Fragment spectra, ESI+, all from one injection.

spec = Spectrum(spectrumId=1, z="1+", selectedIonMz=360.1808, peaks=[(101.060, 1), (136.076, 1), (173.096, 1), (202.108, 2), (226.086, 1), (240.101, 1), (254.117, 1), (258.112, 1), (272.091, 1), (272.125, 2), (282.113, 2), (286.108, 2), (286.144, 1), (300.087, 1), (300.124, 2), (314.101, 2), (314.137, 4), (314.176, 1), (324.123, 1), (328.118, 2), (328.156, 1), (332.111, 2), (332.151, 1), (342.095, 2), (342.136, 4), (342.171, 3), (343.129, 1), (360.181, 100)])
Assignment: Ion formula probably C20H26NO5+. Eluted at 5.8 min.

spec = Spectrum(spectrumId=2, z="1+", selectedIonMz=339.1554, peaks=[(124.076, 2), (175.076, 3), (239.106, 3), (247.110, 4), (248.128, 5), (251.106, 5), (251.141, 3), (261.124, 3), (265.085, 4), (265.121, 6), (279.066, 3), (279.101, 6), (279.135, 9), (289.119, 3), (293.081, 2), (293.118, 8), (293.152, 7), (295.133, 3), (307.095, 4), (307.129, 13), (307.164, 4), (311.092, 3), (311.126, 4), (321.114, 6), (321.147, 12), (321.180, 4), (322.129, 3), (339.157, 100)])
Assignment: Ion formula C16H23N2O6+; adduct and structure open. Another ion of the same compound would help confirm this. Eluted at 5.8 min.

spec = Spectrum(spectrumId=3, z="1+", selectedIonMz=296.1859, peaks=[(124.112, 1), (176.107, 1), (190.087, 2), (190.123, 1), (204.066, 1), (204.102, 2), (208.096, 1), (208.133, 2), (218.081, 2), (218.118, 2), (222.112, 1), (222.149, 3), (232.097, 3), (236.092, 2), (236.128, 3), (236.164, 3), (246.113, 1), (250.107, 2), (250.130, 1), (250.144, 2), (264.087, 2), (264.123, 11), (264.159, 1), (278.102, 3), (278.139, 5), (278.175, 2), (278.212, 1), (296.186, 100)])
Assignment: Losses from the precursor: H2O to 278.175, C2H6O to 250.144, C2H4O2 to 236.164. By mass alone: 124.112 C8H14N+. No confident formula. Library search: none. Eluted at 5.8 min.

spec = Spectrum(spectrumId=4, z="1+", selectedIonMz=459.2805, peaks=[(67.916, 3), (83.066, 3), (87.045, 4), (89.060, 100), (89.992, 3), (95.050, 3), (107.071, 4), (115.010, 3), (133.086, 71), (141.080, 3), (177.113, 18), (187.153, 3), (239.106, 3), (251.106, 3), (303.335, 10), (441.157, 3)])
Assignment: [M+H]+ of C20H42O11, probably decaethylene glycol, OCCOCCOCCOCCOCCOCCOCCOCCOCCOCCO. Eluted at 5.8 min.
Peaks:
- 177.113 C8H17O4+ (piece *CCOCCOCCOCCO)
- 133.086 C6H13O3+ (piece *CCOCCOCCO)
- 107.071 C4H11O3+ (piece *OCCOCCO)
- 89.060 C4H9O2+ (piece *CCOCCO)
Candidates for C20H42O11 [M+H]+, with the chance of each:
- decaethylene glycol, OCCOCCOCCOCCOCCOCCOCCOCCOCCOCCO: 0.90
- none of these: 0.10

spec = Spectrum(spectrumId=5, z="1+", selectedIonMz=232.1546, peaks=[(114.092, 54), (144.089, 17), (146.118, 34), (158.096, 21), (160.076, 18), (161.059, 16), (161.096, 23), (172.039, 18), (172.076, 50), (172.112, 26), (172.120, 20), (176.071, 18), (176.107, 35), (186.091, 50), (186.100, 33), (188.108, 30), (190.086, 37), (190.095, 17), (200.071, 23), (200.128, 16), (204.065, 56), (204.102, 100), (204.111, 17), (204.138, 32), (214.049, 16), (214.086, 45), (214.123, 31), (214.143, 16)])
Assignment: Ion formula probably C11H22NO4+. Eluted at 5.8 min.

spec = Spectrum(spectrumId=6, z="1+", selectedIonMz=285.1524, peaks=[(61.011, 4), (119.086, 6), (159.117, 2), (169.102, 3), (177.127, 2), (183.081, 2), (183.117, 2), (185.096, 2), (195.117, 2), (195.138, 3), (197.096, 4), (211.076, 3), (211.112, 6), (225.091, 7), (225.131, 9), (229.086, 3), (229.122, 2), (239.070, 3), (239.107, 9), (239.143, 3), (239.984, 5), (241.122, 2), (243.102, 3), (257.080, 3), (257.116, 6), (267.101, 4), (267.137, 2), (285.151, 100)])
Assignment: Losses from the precursor: C2H4O2 to 225.131. By mass alone: 119.086 C9H11+. No confident formula. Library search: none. Eluted at 5.9 min.

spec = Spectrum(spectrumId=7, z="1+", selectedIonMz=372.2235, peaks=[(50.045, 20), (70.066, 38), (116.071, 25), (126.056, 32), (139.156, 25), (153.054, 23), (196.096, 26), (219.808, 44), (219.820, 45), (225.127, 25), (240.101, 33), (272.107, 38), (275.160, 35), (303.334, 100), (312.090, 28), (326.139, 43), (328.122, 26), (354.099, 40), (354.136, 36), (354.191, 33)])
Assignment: By mass alone: 116.071 C5H10NO2+, 70.066 C4H8N+. Commonly read as 70.066 (proline immonium), though other structures fit. No confident formula. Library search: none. Eluted at 5.9 min.

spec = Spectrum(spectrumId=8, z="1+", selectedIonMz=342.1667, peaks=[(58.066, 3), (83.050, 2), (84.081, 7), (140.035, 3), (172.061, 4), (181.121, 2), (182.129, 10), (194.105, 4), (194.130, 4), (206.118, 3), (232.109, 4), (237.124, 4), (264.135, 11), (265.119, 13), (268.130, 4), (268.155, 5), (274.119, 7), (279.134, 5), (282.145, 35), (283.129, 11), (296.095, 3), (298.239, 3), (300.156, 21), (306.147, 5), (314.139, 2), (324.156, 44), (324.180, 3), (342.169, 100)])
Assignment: Losses from the precursor: H2O to 324.156, 2 H2O to 306.147, C2H2O to 300.156, C2H4O2 to 282.145. Ranked ion formulas (unconfirmed): C15H24N3O6+ (score 0.79, explains 90%). The first would be C15H23N3O6 as [M+H]+. If C15H24N3O6+: assigned ions: 324.156 C15H22N3O5+, 300.156 C13H22N3O5+, 283.129 C13H19N2O5+, 282.145 C13H20N3O4+, 279.134 C14H19N2O4+, 274.119 C14H16N3O3+, 268.155 C14H22NO4+, 268.130 C12H18N3O4+, 265.119 C13H17N2O4+, 264.135 C13H18N3O3+, 237.124 C12H17N2O3+, 232.109 C12H14N3O2+, 206.118 C12H16NO2+, 194.130 C10H16N3O+, 182.129 C9H16N3O+, 172.061 C7H10NO4+, 140.035 C6H6NO3+, 84.081 C5H10N+, 83.050 C5H7O+, 58.066 C3H8N+. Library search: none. Eluted at 5.9 min.

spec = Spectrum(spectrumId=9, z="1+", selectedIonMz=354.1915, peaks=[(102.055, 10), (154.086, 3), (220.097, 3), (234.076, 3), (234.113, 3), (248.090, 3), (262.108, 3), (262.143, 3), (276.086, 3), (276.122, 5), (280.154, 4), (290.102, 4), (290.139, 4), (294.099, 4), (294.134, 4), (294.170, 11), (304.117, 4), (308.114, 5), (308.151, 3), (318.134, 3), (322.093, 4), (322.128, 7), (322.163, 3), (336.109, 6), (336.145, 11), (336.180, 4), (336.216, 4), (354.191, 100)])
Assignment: Losses from the precursor: C2H6O to 308.151. By mass alone: 154.086 C8H12NO2+, 102.055 C4H8NO2+. No confident formula. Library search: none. Eluted at 5.9 min.

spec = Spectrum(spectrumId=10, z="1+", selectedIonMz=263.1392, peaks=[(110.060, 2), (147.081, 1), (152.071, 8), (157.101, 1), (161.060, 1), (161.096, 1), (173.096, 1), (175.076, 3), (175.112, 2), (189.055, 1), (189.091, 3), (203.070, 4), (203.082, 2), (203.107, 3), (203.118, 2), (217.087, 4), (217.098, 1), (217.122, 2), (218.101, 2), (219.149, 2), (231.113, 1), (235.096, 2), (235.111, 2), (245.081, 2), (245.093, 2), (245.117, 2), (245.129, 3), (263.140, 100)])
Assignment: Ion formula probably C14H19N2O3+. This spectrum alone may not be enough to confirm it. Eluted at 5.9 min.
Peaks:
- 263.140 C14H19N2O3+ (precursor)
- 245.129 C14H17N2O2+ (H2O lost)
- 231.113 C13H15N2O2+ (CH4O lost)
- 219.149 C13H19N2O+ (CO2 lost)
- 217.098 C12H13N2O2+ (C2H6O lost)
- 217.087 C13H13O3+ (CH6N2 lost)
- 203.118 C12H15N2O+ (C2H4O2 lost)
- 203.107 C13H15O2+ (CH4N2O lost)
- 203.082 C11H11N2O2+ (C3H8O lost)
- 203.070 C12H11O3+ (C2H8N2 lost)
- 189.091 C12H13O2+ (C2H6N2O lost)
- 189.055 C11H9O3+ (C3H10N2 lost)
- 175.112 C12H15O+ (C2H4N2O2 lost)
- 175.076 C11H11O2+ (C3H8N2O lost)
- 173.096 C12H13O+ (C2H6N2O2 lost)
- 161.096 C11H13O+ (C3H6N2O2 lost)
- 161.060 C10H9O2+ (C4H10N2O lost)
- 157.101 C12H13+ (C2H6N2O3 lost)
- 152.071 C8H10NO2+ (C6H9NO lost)
- 147.081 C10H11O+ (C4H8N2O2 lost)
- 110.060 C6H8NO+ (C8H11NO2 lost)

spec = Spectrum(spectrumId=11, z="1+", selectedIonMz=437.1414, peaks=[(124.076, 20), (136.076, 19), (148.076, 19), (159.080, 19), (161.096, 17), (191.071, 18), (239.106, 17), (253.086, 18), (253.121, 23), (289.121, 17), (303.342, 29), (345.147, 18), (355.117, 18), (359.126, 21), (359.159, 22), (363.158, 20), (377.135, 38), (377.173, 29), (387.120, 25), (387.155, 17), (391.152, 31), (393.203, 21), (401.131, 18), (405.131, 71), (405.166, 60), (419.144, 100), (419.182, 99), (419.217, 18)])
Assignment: By mass alone: 136.076 C8H10NO+, 124.076 C7H10NO+. Commonly read as 136.076 (tyrosine immonium), though other structures fit. No confident formula. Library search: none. Eluted at 6.0 min.

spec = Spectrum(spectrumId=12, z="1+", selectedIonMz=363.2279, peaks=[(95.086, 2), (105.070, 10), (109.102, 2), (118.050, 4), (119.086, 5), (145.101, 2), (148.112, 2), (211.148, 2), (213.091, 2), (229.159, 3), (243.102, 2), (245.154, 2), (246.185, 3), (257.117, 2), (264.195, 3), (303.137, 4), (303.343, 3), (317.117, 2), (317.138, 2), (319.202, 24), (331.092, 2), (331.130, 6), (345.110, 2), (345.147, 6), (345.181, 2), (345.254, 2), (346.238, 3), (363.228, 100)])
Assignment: By mass alone: 148.112 C10H14N+, 145.101 C11H13+, 119.086 C9H11+, 118.050 C4H8NO3+, 109.102 C8H13+, 105.070 C8H9+, 95.086 C7H11+. Ranked ion formulas (unconfirmed): C20H31N2O4+ (score 0.30, explains 43%). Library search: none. Eluted at 6.0 min.

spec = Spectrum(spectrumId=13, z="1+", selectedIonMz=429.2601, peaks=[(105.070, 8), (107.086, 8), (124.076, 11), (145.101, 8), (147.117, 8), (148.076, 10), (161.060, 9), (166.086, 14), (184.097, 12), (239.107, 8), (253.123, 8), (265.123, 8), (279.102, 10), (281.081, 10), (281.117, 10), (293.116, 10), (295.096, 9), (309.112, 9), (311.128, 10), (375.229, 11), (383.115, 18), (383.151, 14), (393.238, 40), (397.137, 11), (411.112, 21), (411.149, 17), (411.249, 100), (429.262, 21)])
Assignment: Ion formula probably C21H37N2O7+. Eluted at 6.0 min.
Peaks:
- 429.262 C21H37N2O7+ (precursor)
- 411.249 C21H35N2O6+ (H2O lost)
- 393.238 C21H33N2O5+ (2 H2O lost)
- 375.229 C21H31N2O4+ (3 H2O lost)
- 184.097 C9H14NO3+
- 166.086 C9H12NO2+
- 161.060 C10H9O2+
- 148.076 C9H10NO+
- 147.117 C11H15+
- 145.101 C11H13+
- 124.076 C7H10NO+
- 107.086 C8H11+
- 105.070 C8H9+

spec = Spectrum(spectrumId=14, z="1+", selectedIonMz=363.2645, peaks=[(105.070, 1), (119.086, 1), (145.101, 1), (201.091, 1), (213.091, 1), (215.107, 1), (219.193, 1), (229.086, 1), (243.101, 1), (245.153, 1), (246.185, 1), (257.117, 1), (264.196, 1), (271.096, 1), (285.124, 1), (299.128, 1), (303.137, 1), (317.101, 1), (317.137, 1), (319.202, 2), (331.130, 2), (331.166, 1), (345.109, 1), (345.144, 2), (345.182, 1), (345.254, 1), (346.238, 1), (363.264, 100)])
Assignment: Ion formula probably C21H35N2O3+. Eluted at 6.0 min.

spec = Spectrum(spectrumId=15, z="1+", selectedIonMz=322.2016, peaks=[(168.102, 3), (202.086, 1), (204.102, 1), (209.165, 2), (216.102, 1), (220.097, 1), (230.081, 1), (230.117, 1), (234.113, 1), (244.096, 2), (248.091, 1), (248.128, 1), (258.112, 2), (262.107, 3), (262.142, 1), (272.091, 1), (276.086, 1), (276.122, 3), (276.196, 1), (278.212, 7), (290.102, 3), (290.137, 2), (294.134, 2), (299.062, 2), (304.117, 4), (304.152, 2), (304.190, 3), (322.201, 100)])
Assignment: Ion formula probably C18H28NO4+. This scan alone may not settle the call. Eluted at 6.0 min.

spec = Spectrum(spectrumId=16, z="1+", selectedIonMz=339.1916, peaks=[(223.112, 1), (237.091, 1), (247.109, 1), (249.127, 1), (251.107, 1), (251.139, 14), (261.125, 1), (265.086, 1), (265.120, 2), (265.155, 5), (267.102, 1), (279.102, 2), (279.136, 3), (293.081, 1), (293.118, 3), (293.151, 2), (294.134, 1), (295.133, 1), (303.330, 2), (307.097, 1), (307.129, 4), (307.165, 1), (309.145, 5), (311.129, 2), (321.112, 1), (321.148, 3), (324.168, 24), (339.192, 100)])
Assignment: Ion formula probably C17H27N2O5+. Eluted at 6.0 min.
Peaks:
- 339.192 C17H27N2O5+ (precursor)
- 324.168 C16H24N2O5+•
- 309.145 C15H21N2O5+ (C2H6 lost)
- 293.151 C15H21N2O4+ (C2H6O lost)
- 265.155 C14H21N2O3+ (C3H6O2 lost)
- 265.120 C13H17N2O4+ (C4H10O lost)
- 261.125 C14H17N2O3+ (C3H10O2 lost)
- 251.139 C13H19N2O3+ (C4H8O2 lost)
- 223.112 C16H15O+ (CH12N2O4 lost)

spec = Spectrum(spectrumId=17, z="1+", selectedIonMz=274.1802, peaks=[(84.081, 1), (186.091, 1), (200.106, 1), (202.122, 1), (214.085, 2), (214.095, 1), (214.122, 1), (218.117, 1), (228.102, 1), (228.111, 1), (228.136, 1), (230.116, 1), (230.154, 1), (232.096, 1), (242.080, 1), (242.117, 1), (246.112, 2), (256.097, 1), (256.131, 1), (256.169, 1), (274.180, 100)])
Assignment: Ion formula probably C17H24NO2+. This spectrum alone may not be enough to confirm it. Eluted at 6.0 min.

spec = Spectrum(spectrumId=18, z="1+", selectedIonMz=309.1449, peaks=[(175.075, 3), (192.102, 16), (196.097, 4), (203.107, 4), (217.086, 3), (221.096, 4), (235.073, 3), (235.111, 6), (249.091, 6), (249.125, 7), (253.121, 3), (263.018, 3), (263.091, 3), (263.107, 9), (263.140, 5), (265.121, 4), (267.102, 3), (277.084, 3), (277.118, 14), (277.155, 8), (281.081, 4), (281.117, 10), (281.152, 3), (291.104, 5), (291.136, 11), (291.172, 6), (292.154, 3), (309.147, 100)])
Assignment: Likely formula C15H20N2O5 ([M+H]+, ion C15H21N2O5+). Eluted at 6.0 min.

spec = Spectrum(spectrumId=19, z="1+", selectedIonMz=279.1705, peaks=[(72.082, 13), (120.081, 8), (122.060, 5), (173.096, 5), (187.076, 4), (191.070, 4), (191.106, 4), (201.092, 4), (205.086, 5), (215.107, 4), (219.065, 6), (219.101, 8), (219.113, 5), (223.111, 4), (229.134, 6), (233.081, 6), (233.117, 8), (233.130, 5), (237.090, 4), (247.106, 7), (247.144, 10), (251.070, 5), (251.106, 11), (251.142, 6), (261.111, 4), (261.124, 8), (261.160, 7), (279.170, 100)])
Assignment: Ion formula probably C15H23N2O3+. Eluted at 6.1 min.
Peaks:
- 279.170 C15H23N2O3+ (precursor)
- 261.160 C15H21N2O2+ (H2O lost)
- 247.144 C14H19N2O2+ (CH4O lost)
- 233.130 C13H17N2O2+ (C2H6O lost)
- 233.117 C14H17O3+ (CH6N2 lost)
- 229.134 C14H17N2O+ (CH6O2 lost)
- 219.113 C12H15N2O2+ (C3H8O lost)
- 219.101 C13H15O3+ (C2H8N2 lost)
- 215.107 C14H15O2+ (CH8N2O lost)
- 205.086 C12H13O3+ (C3H10N2 lost)
- 201.092 C13H13O2+ (C2H10N2O lost)
- 191.106 C12H15O2+ (C3H8N2O lost)
- 191.070 C11H11O3+ (C4H12N2 lost)
- 187.076 C12H11O2+ (C3H12N2O lost)
- 173.096 C12H13O+ (C3H10N2O2 lost)
- 122.060 C7H8NO+ (C8H15NO2 lost)
- 120.081 C8H10N+ (C7H13NO3 lost)
- 72.082 C4H10N+

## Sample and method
Listed for the study as a whole: Synechococcus, environmental samples
Instrument: Orbitrap QExactive HF
Preparation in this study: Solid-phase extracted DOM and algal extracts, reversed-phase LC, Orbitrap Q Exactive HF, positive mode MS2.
Material: mixture of algal extract and marine DOM
Data set: DOM Interlab-LCMS 2021 - lab15
